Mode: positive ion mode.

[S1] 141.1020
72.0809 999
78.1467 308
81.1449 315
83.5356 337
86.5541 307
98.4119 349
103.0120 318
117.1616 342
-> Ion formula C7H13N2O+; adduct and structure open. A better scan would help confirm this. Much of the strong signal is not assigned to this ion. The spectrum may be mixed. Elutes at 14.3 min. CE 50.

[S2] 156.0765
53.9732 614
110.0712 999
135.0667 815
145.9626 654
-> Likely formula C6H9N3O2 ([M+H]+, ion C6H10N3O2+). Much of the strong signal is not assigned to this ion. The spectrum may be mixed. Elutes at 14.3 min. CE 50.

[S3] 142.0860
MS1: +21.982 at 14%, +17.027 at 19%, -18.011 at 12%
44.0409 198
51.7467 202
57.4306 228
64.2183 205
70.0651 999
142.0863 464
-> Ion formula C7H12NO2+; adduct and structure open. A better scan would help confirm this. Estimated probability 0.98. Elutes at 14.3 min. CE 50.
Peaks:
70.0651 C4H8N+ loss of C3H4O2
142.0863 C7H12NO2+ precursor

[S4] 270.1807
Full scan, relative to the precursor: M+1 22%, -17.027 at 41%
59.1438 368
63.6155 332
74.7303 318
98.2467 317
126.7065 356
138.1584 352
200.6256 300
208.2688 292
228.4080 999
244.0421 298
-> Ion formula C13H24N3O3+; adduct and structure open. A better scan would help confirm this. Much of the strong signal is not assigned to this ion. Elutes at 14.4 min. CE 50.

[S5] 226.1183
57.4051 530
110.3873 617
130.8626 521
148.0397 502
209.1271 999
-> Ion formula C10H16N3O3+; adduct and structure open. This ion alone may not settle the call. Much of the strong signal is not assigned to this ion. The spectrum may be mixed. Elutes at 14.4 min. CE 50.

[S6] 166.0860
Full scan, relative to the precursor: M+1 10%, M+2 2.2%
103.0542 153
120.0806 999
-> Likely Phenylalanine, NC(Cc1ccccc1)C(=O)O (C9H11NO2, [M+H]+). Likely class: Carboxylic acids and derivatives. A better scan would help confirm this. Estimated probability 0.89. Elutes at 14.4 min. CE 50.
Peaks:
103.0542 C8H7+ loss of CH5NO2
120.0806 C8H10N+ phenylalanine immonium
Possible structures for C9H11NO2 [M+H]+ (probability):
Phenylalanine, NC(Cc1ccccc1)C(=O)O: 0.89
other: 0.11

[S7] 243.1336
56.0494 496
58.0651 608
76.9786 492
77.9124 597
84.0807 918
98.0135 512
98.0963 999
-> Best ion formula, uncertain: C11H19N2O4+. Estimated probability 0.65. The spectrum may be mixed. Elutes at 14.4 min. CE 50.
Peaks:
56.0494 C3H6N+
58.0651 C3H8N+
84.0807 C5H10N+
98.0963 C6H12N+

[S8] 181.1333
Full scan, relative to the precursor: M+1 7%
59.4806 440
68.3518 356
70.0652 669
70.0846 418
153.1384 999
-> Likely formula C10H16N2O ([M+H]+, ion C10H17N2O+). Estimated probability 0.74. Elutes at 14.3 min. CE 50.
Peaks:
70.0652 C4H8N+
153.1384 C9H17N2+ loss of CO
Possible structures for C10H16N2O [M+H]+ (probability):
Smipine, O=CN1CCCCC1C1=NCCC1: 0.26
2-(3,4-dihydro-2H-pyrrol-4-yl)piperidine-1-carbaldehyde, O=CN1CCCCC1C1C=NCC1: 0.04
other: 0.70

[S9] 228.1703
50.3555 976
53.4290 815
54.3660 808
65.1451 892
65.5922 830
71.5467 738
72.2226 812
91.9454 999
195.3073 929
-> Ion formula C11H22N3O2+; adduct and structure open. A better scan would help confirm this. Much of the strong signal is not assigned to this ion. The spectrum may be mixed. Elutes at 14.4 min. CE 50.

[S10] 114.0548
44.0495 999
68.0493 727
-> Likely formula C5H7NO2 ([M+H]+, ion C5H8NO2+). Likely class: Carboxylic acids and derivatives. Estimated probability 0.85. The spectrum may be mixed. Elutes at 14.4 min. CE 50.
Peaks:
44.0495 C2H6N+ loss of C3H2O2
68.0493 C4H6N+ loss of CH2O2
Possible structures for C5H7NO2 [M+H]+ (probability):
1-Pyrroline-5-carboxylic acid, O=C(O)C1CCC=N1: 0.11
Propargylglycine, C#CCC(N)C(=O)O: 0.05
Acetic acid, 2-(prop-2-ynylamino)-, C#CCNCC(=O)O: 0.05
other: 0.79

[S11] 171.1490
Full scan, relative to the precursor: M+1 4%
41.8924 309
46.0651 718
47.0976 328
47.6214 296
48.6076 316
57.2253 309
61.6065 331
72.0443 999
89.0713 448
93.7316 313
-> Likely formula C9H18N2O ([M+H]+, ion C9H19N2O+). Much of the strong signal is not assigned to this ion. Elutes at 14.3 min. CE 50.

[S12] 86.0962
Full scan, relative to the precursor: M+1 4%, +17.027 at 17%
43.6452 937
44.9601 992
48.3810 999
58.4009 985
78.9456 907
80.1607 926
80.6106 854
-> Ion formula C5H12N+; adduct and structure open. A better scan would help confirm this. Much of the strong signal is not assigned to this ion. Elutes at 14.4 min. CE 50.

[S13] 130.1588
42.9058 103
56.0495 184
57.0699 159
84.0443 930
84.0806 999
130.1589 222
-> Best ion formula, uncertain: C8H20N+. This spectrum alone may not be enough to confirm it. Much of the strong signal is not assigned to this ion. The spectrum may be mixed. Elutes at 14.3 min. CE 50.

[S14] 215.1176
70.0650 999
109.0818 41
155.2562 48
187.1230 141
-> Likely formula C13H14N2O ([M+H]+, ion C13H15N2O+). Estimated probability 0.71. The spectrum may be mixed. Elutes at 14.3 min. CE 50.
Peaks:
70.0650 C4H8N+
187.1230 C12H15N2+ loss of CO

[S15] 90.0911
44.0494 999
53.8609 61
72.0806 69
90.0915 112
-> Likely formula C4H11NO ([M+H]+, ion C4H12NO+). Likely class: Organonitrogen compounds. Estimated probability 0.99. The spectrum may be mixed. Elutes at 14.3 min. CE 50.
Peaks:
44.0494 C2H6N+ loss of C2H6O
72.0806 C4H10N+ loss of H2O
90.0915 C4H12NO+ precursor
Possible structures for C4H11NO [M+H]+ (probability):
Dimethylethanolamine, CN(C)CCO: 0.38
2-(ethylamino)ethanol, CCNCCO: 0.12
3-(methylamino)propan-1-ol, CNCCCO: 0.04
other: 0.46

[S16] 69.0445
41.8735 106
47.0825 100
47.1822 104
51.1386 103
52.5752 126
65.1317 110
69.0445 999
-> Best ion formula, uncertain: C3H5N2+. May be an in-source fragment. Elutes at 14.3 min. CE 50.

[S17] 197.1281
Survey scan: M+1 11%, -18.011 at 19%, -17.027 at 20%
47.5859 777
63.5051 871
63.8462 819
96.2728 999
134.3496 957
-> Ion formula C10H17N2O2+; adduct and structure open. A better scan would help confirm this. Much of the strong signal is not assigned to this ion. Elutes at 14.3 min. CE 50.

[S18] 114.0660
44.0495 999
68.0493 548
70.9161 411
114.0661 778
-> Likely formula C4H7N3O ([M+H]+, ion C4H8N3O+). Estimated probability 0.87. The spectrum may be mixed. Elutes at 14.3 min. CE 50.
Peaks:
44.0495 C2H6N+ loss of C2H2N2O
114.0661 C4H8N3O+ precursor
Possible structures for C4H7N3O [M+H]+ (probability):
Creatinine, CN1CC(=O)NC1=N: 0.26
other: 0.74

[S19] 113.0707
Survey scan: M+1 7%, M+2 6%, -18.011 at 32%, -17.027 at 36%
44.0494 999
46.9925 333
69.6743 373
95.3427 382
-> Ion formula C5H9N2O+; adduct and structure open. A better scan would help confirm this. Elutes at 14.4 min. CE 50.

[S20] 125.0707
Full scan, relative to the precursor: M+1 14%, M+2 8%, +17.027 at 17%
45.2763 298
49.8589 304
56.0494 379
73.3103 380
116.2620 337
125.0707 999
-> Best ion formula, uncertain: C6H9N2O+. A better scan would help confirm this. Elutes at 14.3 min. CE 50.

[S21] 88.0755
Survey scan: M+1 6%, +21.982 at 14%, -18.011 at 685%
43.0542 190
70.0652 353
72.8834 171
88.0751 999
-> Likely formula C4H9NO ([M+H]+, ion C4H10NO+). Estimated probability 0.73. Elutes at 14.4 min. CE 50.
Peaks:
43.0542 C3H7+ loss of CH3NO
70.0652 C4H8N+ loss of H2O
88.0751 C4H10NO+ precursor
Possible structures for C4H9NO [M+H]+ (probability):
2-(1-Aziridinyl)ethanol, OCCN1CC1: 0.25
3-aminobut-3-en-2-ol, C=C(N)C(C)O: 0.06
(1-methylaziridin-2-yl)methanol, CN1CC1CO: 0.04
other: 0.65

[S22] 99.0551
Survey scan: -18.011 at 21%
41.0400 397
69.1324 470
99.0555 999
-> Best ion formula, uncertain: C4H7N2O+. May be an in-source fragment. Elutes at 14.4 min. CE 50.

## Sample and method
Acquired on: Thermo Orbitrap Exploris 240
Run type: blank
Sample: material: Bacterial cells
Dataset: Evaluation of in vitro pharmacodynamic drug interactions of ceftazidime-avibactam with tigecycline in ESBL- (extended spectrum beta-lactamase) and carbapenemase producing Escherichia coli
